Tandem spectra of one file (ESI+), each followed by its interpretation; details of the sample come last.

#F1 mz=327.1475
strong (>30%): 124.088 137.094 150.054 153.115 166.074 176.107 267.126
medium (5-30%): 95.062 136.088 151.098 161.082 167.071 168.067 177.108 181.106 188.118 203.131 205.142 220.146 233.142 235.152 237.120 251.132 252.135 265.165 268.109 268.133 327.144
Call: Neutral losses: C2H4O2 to 267.126. By mass alone: 95.062 C5H7N2+. Formula: undetermined. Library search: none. Elutes at 18 s.

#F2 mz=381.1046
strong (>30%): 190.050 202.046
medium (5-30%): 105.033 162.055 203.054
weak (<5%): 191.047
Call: Formula candidates: C18H16F3N2O4+ 0.11; C16H21N4O3S2+ 0.10. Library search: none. Elutes at 86 s.

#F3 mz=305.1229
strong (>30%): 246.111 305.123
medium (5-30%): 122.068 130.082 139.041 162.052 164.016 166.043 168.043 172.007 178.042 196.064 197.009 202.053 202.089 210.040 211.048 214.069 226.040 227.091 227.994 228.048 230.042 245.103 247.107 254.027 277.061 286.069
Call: Neutral losses: C2H4O2 to 245.103. Formula candidates: C14H17N4O4+ 0.14. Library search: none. Elutes at 82 s.

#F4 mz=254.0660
strong (>30%): 166.049 [C8H8NO3+] 170.045 [C7H8NO4+] 208.059 [C10H10NO4+]
medium (5-30%): 124.038 [C6H6NO2+] 138.058 152.033 [C7H6NO3+] 165.041 [C5H9O6+] 166.017 167.049 208.011 254.063
weak (<5%): 137.047 209.063
Call: Ion C11H12NO6+, likely [M+H]+ of C11H11NO6; structure open. Estimated probability 0.81. Elutes at 61 s.

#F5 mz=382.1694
strong (>30%): 184.096 [C9H14NO3+] 202.107 [C9H16NO4+] 220.117 [C9H18NO5+]
medium (5-30%): 124.077 [C7H10NO+] 142.090 221.121 252.072 [C8H14NO8+]
weak (<5%): 113.063 116.037 136.061 166.085 185.101 188.057 203.109
Call: Tentatively CC(C)(COC1OC(CO)C(O)C(O)C1O)C(O)C(=O)NCCC(=O)O or a related isomer (C15H27NO10, [M+H]+). Class: Fatty Acyls. Estimated probability 0.55. Elutes at 47 s.
Candidates for C15H27NO10 [M+H]+, with the chance of each: CC(C)(COC1OC(CO)C(O)C(O)C1O)C(O)C(=O)NCCC(=O)O, p=23% | something else, p=77%

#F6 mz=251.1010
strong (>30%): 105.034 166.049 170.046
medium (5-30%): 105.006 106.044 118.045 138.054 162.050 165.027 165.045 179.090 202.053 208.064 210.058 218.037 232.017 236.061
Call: Formula candidates: C12H15N2O4+ 0.38. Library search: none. Elutes at 67 s.

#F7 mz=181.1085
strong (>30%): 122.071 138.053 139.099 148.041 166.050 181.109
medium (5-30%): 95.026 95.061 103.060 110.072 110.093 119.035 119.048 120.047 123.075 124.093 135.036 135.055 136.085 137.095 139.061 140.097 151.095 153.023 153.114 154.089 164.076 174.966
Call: Neutral losses: C2H2O to 139.099. By mass alone: 95.061 C5H7N2+. Formula: undetermined. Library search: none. Elutes at 18 s.

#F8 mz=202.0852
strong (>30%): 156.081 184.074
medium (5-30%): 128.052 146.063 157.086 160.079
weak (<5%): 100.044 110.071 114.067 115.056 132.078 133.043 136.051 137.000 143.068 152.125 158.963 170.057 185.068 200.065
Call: Neutral losses: H2O to 184.074, CH2O2 to 156.081. Formula candidates: C12H12NO2+ 0.98. Top candidate: [M+H]+ of C12H11NO2. If C12H12NO2+: peaks explained: 184.074 C12H10NO+, 156.081 C11H10N+. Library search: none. Elutes at 55 s.

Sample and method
Source given for the study: animalia
Instrument: maXis
Preparation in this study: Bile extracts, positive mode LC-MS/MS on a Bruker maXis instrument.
Method: positive mode LC-MS/MS, maXis
Material: bile
Dataset: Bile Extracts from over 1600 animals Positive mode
Keywords: Bile Acids, Animals, Bile Salts
Accession: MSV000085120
